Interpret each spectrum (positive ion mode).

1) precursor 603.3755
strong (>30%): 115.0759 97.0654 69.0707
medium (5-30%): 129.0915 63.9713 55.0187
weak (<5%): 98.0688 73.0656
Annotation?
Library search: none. Formula: undetermined. Fragments with one fitting formula: 129.0915 C7H13O2+, 115.0759 C6H11O2+, 97.0654 C6H9O+. RT 420 s.

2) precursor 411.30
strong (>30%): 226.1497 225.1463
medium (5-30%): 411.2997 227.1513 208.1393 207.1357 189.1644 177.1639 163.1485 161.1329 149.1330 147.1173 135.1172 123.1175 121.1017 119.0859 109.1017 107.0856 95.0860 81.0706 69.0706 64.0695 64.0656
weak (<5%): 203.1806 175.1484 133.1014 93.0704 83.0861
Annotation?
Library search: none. Formula: undetermined. Fragments with one fitting formula: 163.1485 C12H19+, 161.1329 C12H17+, 149.1330 C11H17+, 147.1173 C11H15+, 135.1172 C10H15+, 123.1175 C9H15+, 119.0859 C9H11+, 109.1017 C8H13+, 107.0856 C8H11+, 95.0860 C7H11+, 69.0706 C5H9+. RT 416 s.

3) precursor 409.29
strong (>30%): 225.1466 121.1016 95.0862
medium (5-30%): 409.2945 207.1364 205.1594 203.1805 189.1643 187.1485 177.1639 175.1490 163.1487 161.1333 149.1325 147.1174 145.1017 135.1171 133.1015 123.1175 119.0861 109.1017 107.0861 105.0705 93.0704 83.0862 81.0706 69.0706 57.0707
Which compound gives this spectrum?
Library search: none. Formula: undetermined. Fragments with one fitting formula: 163.1487 C12H19+, 161.1333 C12H17+, 149.1325 C11H17+, 147.1174 C11H15+, 145.1017 C11H13+, 135.1171 C10H15+, 133.1015 C10H13+, 123.1175 C9H15+, 119.0861 C9H11+, 109.1017 C8H13+, 107.0861 C8H11+, 105.0705 C8H9+, 95.0862 C7H11+, 93.0704 C7H9+, 83.0862 C6H11+, 81.0706 C6H9+. RT 420 s.

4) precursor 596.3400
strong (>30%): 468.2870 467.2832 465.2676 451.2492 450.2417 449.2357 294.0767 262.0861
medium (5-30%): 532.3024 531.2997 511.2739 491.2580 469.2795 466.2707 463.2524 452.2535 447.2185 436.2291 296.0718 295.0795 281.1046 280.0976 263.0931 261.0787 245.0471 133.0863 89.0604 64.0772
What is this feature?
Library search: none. Formula: undetermined. Fragments with one fitting formula: 133.0863 C6H13O3+, 89.0604 C4H9O2+. RT 419 s.

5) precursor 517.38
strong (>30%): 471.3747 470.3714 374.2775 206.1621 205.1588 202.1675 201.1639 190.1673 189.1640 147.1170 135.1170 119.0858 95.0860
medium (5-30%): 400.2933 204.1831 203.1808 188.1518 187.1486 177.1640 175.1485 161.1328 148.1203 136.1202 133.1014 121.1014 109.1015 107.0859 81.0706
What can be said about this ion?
Likely formula C32H50O5 ([M+H]+, ion C32H51O5+). Class: Prenol lipids. The selected precursor is its M+2 isotope peak. RT 409 s.

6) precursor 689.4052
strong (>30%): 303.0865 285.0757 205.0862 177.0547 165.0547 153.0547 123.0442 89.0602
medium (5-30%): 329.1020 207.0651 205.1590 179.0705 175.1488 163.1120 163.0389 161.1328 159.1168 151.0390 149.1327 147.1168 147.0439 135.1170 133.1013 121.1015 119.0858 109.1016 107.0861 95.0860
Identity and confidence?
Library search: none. Formula: undetermined. Fragments with one fitting formula: 163.1120 C11H15O+, 161.1328 C12H17+, 159.1168 C12H15+, 153.0547 C8H9O3+, 149.1327 C11H17+, 147.1168 C11H15+, 135.1170 C10H15+, 133.1013 C10H13+, 123.0442 C7H7O2+, 119.0858 C9H11+, 109.1016 C8H13+, 107.0861 C8H11+, 95.0860 C7H11+, 89.0602 C4H9O2+. RT 407 s.

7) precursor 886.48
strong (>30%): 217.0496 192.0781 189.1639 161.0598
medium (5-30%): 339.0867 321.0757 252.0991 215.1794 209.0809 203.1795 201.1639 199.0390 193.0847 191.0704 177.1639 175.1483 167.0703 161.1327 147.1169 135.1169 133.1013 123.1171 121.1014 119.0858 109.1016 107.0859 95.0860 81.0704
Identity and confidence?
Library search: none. Formula: undetermined. Fragments with one fitting formula: 161.1327 C12H17+, 147.1169 C11H15+, 135.1169 C10H15+, 133.1013 C10H13+, 123.1171 C9H15+, 119.0858 C9H11+, 109.1016 C8H13+, 107.0859 C8H11+, 95.0860 C7H11+, 81.0704 C6H9+. RT 424 s.

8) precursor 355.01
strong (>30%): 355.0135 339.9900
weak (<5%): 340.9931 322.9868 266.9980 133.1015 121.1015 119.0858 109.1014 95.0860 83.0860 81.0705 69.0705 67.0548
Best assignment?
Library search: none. Formula: undetermined. Fragments with one fitting formula: 109.1014 C8H13+, 95.0860 C7H11+, 81.0705 C6H9+. RT 414 s.

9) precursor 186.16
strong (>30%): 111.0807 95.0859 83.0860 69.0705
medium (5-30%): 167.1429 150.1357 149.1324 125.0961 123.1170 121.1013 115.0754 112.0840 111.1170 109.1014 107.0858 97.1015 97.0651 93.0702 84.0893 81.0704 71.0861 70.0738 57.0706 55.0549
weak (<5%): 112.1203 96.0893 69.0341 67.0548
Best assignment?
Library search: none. Formula: undetermined. Fragments with one fitting formula: 125.0961 C8H13O+, 115.0754 C6H11O2+, 111.1170 C8H15+, 111.0807 C7H11O+, 109.1014 C8H13+, 97.1015 C7H13+, 97.0651 C6H9O+, 95.0859 C7H11+, 83.0860 C6H11+, 81.0704 C6H9+, 71.0861 C5H11+, 69.0705 C5H9+, 57.0706 C4H9+, 55.0549 C4H7+. RT 416 s.

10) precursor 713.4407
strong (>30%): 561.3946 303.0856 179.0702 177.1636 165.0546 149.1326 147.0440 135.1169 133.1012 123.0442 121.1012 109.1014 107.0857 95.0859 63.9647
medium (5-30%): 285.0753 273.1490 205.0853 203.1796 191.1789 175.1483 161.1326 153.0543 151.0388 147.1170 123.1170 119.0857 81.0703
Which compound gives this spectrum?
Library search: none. Formula: undetermined. Fragments with one fitting formula: 161.1326 C12H17+, 149.1326 C11H17+, 147.1170 C11H15+, 135.1169 C10H15+, 133.1012 C10H13+, 123.1170 C9H15+, 123.0442 C7H7O2+, 119.0857 C9H11+, 109.1014 C8H13+, 107.0857 C8H11+, 95.0859 C7H11+, 81.0703 C6H9+. RT 405 s.

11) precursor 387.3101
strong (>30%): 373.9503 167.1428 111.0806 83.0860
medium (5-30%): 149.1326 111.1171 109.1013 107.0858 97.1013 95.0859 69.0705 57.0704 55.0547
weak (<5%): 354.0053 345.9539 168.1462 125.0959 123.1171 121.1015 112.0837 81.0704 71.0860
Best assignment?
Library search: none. Formula: undetermined. Fragments with one fitting formula: 149.1326 C11H17+, 111.1171 C8H15+, 111.0806 C7H11O+, 109.1013 C8H13+, 107.0858 C8H11+, 97.1013 C7H13+, 95.0859 C7H11+, 83.0860 C6H11+, 69.0705 C5H9+, 57.0704 C4H9+, 55.0547 C4H7+. RT 415 s.

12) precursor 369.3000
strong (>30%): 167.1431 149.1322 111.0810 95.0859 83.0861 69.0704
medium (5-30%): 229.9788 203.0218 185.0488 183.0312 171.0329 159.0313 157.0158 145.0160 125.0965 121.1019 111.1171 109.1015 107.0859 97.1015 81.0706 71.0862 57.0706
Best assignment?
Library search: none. Formula: undetermined. Fragments with one fitting formula: 167.1431 C11H19O+, 149.1322 C11H17+, 125.0965 C8H13O+, 111.1171 C8H15+, 111.0810 C7H11O+, 109.1015 C8H13+, 107.0859 C8H11+, 97.1015 C7H13+, 95.0859 C7H11+, 83.0861 C6H11+, 81.0706 C6H9+, 71.0862 C5H11+, 69.0704 C5H9+. RT 415 s.

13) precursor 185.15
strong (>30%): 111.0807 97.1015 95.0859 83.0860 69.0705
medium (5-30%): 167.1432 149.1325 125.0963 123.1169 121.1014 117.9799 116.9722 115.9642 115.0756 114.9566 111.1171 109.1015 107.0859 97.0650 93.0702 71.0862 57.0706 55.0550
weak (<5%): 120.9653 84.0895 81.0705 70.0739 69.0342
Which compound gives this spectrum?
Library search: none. Formula: undetermined. RT 418 s.

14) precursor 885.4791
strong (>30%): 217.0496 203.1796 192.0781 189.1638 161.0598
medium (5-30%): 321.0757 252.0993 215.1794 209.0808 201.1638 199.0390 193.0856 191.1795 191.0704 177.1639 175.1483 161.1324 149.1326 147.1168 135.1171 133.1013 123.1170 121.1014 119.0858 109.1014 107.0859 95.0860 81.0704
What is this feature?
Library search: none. Formula: undetermined. Fragments with one fitting formula: 161.1324 C12H17+, 149.1326 C11H17+, 147.1168 C11H15+, 135.1171 C10H15+, 133.1013 C10H13+, 123.1170 C9H15+, 119.0858 C9H11+, 109.1014 C8H13+, 107.0859 C8H11+, 95.0860 C7H11+, 81.0704 C6H9+. RT 423 s.

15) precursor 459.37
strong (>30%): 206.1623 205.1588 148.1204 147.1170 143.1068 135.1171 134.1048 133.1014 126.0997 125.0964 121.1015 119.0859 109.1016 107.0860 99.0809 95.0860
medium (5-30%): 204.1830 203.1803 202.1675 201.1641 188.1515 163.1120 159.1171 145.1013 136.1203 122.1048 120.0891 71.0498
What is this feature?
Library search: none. Formula: undetermined. Fragments with one fitting formula: 163.1120 C11H15O+, 159.1171 C12H15+, 147.1170 C11H15+, 145.1013 C11H13+, 143.1068 C8H15O2+, 135.1171 C10H15+, 133.1014 C10H13+, 125.0964 C8H13O+, 119.0859 C9H11+, 109.1016 C8H13+, 107.0860 C8H11+, 99.0809 C6H11O+, 95.0860 C7H11+, 71.0498 C4H7O+. RT 413 s.

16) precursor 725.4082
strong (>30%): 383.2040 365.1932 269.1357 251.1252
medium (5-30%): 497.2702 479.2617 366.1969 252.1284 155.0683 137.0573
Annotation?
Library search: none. Formula: undetermined. RT 417 s.

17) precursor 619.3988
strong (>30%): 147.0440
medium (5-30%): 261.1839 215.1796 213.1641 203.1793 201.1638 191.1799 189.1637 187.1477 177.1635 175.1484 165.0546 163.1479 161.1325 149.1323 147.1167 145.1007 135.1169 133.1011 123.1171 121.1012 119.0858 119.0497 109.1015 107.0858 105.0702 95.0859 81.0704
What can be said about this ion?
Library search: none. Formula: undetermined. Fragments with one fitting formula: 163.1479 C12H19+, 161.1325 C12H17+, 149.1323 C11H17+, 147.1167 C11H15+, 135.1169 C10H15+, 133.1011 C10H13+, 123.1171 C9H15+, 119.0858 C9H11+, 109.1015 C8H13+, 107.0858 C8H11+, 105.0702 C8H9+, 95.0859 C7H11+, 81.0704 C6H9+. RT 405 s.

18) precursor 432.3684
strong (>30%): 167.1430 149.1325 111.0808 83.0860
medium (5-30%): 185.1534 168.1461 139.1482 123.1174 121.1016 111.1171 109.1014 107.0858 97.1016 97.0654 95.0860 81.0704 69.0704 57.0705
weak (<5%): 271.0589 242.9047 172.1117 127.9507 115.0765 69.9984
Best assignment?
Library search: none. Formula: undetermined. Fragments with one fitting formula: 167.1430 C11H19O+, 149.1325 C11H17+, 139.1482 C10H19+, 123.1174 C9H15+, 111.1171 C8H15+, 111.0808 C7H11O+, 109.1014 C8H13+, 107.0858 C8H11+, 97.1016 C7H13+, 97.0654 C6H9O+, 95.0860 C7H11+, 83.0860 C6H11+, 81.0704 C6H9+, 69.0704 C5H9+, 57.0705 C4H9+. RT 414 s.

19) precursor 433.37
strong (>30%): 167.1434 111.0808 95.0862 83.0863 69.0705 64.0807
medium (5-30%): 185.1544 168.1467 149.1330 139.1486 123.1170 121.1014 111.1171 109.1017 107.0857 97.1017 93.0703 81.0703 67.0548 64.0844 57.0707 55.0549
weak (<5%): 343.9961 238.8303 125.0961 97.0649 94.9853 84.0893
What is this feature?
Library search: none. Formula: undetermined. Fragments with one fitting formula: 167.1434 C11H19O+, 149.1330 C11H17+, 139.1486 C10H19+, 123.1170 C9H15+, 111.1171 C8H15+, 111.0808 C7H11O+, 109.1017 C8H13+, 107.0857 C8H11+, 97.1017 C7H13+, 95.0862 C7H11+, 93.0703 C7H9+, 83.0863 C6H11+, 81.0703 C6H9+, 69.0705 C5H9+, 67.0548 C5H7+, 55.0549 C4H7+. RT 416 s.

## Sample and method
Species: Euphorbiaceae
MS platform: Q-Exactive Plus
Preparation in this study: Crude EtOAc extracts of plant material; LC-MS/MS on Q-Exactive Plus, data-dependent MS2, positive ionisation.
Method: Q-Exactive Plus, ddMS2, positive mode
Material: plant crude extract
Extract: ethyl acetate
Setting: New Caledonia
Project: New Caledonian Euphorbiaceae part2
